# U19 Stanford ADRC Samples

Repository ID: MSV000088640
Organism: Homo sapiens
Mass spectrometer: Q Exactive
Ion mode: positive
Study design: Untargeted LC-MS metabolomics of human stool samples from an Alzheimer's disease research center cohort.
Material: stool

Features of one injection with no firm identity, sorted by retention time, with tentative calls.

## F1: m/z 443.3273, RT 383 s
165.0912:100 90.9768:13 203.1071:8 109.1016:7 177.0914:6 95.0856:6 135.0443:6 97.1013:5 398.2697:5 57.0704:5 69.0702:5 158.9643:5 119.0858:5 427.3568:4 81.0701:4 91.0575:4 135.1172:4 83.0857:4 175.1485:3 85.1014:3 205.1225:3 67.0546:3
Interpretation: Best ion formula, uncertain: C27H43N2O3+. Confidence 0.83.

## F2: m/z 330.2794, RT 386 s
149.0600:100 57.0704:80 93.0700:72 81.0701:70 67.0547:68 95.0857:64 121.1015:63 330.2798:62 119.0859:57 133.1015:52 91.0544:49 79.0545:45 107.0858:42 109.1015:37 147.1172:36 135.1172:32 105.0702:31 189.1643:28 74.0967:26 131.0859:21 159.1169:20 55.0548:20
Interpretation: The ion is C22H36NO+. Confidence 0.99.

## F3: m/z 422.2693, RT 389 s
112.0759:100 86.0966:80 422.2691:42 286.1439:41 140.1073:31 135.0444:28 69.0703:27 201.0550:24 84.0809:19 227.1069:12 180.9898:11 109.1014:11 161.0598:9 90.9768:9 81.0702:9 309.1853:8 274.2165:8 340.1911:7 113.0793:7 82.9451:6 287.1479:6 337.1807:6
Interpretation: Likely formula C27H35NO3 ([M+H]+, ion C27H36NO3+). Confidence 0.79.
Ranked candidates for C27H35NO3 [M+H]+: 0.10 CC(C)=CCCC1=CCC(C=Cc2ccc3c(c2)OCO3)C(C(=O)N2CCCCC2)C1 (in silico); 0.90 none of these
